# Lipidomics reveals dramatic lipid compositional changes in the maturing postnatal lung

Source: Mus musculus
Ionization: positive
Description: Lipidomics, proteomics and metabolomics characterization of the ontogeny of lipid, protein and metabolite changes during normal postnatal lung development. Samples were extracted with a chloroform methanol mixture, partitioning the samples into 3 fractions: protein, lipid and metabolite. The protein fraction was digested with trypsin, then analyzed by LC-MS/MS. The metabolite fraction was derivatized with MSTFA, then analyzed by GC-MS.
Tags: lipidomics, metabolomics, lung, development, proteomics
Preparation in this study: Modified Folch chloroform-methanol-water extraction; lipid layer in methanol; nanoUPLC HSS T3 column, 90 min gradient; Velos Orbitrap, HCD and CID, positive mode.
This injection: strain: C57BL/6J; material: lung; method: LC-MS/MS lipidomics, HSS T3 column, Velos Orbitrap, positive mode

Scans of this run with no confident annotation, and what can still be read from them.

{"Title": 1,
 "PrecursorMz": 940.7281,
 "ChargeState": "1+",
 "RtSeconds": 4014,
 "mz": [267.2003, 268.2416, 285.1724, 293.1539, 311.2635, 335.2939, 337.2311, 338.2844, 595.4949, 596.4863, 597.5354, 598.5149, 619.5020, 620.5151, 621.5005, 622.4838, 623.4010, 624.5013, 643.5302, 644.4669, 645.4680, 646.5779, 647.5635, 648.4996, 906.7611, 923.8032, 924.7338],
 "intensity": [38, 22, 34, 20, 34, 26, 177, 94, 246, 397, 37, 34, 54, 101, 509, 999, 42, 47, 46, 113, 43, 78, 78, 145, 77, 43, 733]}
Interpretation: Composition C61H98NO6+; not identified further. A better scan would help confirm this.

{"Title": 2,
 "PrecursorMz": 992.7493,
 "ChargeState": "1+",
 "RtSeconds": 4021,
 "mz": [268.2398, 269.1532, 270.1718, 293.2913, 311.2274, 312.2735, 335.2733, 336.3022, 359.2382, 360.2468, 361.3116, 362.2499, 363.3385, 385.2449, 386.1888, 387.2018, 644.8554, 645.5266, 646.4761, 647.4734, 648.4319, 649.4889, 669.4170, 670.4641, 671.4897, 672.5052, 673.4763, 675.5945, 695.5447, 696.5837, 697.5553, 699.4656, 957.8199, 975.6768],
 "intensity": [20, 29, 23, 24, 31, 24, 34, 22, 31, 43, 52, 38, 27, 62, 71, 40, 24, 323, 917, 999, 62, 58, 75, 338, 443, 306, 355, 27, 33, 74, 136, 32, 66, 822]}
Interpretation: Tentative composition C65H100NO6+. The selected precursor is its M+2 isotope peak.

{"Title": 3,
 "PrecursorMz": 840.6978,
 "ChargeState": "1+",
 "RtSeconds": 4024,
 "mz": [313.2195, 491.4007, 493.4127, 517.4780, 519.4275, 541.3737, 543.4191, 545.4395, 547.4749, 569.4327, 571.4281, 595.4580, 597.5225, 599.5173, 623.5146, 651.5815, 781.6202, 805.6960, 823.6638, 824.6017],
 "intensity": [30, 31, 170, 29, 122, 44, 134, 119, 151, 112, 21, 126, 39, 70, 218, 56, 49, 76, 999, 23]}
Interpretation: Tentative composition C53H94NO6+. A better scan would help confirm this.

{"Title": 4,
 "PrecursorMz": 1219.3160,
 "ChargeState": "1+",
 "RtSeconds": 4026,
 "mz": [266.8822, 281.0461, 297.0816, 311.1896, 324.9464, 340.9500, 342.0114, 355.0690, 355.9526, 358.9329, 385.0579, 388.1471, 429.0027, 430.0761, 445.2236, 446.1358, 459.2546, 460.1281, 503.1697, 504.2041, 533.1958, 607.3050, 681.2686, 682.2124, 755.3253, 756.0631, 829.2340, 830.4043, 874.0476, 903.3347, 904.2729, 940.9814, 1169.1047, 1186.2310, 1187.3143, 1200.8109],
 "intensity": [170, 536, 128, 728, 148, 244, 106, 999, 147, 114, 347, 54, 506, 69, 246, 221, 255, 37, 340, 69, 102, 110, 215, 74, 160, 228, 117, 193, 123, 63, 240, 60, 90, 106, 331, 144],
 "assignment": ["", "C7H14NaO10+", "", "", "C2H6NaO17+", "", "", "", "", "", "", "", "C17H10NaO12+", "", "C18H37O12+", "C17H27NaO12+•", "", "", "C20H32NaO13+", "", "", "", "", "", "", "C29H24O24+•", "", "", "C39H22O24+•", "", "", "", "", "", "", ""]}
Interpretation: Tentative composition C60H60NaO26+.

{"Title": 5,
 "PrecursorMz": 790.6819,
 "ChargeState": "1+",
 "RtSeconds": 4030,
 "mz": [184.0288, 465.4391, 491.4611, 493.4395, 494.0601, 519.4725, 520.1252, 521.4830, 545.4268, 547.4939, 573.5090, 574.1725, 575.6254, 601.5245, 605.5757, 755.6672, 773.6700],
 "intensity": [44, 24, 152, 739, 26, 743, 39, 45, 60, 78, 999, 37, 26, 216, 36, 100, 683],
 "assignment": ["", "", "", "", "", "C34H63O3+", "", "", "", "", "C37H67NO3+•", "", "", "", "", "", ""]}
Interpretation: Tentative composition C49H92NO6+.

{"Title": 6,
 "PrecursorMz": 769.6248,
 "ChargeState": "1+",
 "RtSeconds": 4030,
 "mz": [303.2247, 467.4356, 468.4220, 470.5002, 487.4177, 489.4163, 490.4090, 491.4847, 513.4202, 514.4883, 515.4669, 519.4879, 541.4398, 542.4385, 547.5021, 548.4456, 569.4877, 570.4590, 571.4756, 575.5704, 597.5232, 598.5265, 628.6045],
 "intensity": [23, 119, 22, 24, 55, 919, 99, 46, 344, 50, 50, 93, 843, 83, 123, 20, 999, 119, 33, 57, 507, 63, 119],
 "assignment": ["", "", "", "", "", "", "", "", "", "", "", "", "C30H62NaO6+", "", "C34H68NaO3+", "", "", "C35H63NaO4+•", "", "", "", "", ""]}
Interpretation: Ion C47H86NaO6+, likely [M+Na]+ of C47H86O6; structure open. Likely class: Glycerolipids. A better scan would help confirm this.

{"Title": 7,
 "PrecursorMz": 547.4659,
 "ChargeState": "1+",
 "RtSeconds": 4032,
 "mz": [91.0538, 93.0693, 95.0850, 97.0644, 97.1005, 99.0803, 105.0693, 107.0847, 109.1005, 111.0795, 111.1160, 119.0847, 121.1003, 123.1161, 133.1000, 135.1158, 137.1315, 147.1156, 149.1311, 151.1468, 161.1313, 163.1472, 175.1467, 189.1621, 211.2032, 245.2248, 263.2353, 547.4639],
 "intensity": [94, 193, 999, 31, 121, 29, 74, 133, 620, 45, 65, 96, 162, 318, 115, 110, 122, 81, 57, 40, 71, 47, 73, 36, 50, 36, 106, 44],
 "assignment": ["C7H7+", "C7H9+", "C7H11+", "", "C7H13+", "", "C8H9+", "C8H11+", "C8H13+", "C7H11O+", "C8H15+", "C9H11+", "C9H13+", "C9H15+", "C10H13+", "C10H15+", "C10H17+", "C11H15+", "C11H17+", "", "C12H17+", "C12H19+", "C13H19+", "", "C14H27O+", "", "C18H31O+", "C35H63O4+ precursor"]}
Interpretation: Ion C35H63O4+, likely [M+H-H2O]+ of C35H64O5; structure open. Likely class: Glycerolipids.

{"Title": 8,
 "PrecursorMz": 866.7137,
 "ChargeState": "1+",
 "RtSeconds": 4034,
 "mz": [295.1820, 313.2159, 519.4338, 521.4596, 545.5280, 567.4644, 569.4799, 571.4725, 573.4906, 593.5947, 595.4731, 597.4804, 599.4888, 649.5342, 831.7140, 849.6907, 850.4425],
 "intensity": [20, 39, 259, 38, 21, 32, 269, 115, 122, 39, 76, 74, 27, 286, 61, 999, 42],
 "assignment": ["", "", "", "", "", "", "", "", "", "", "", "", "", "C40H73O6+", "", "C55H93O6+ (loss of NH3)", ""]}
Interpretation: Tentative composition C55H96NO6+.
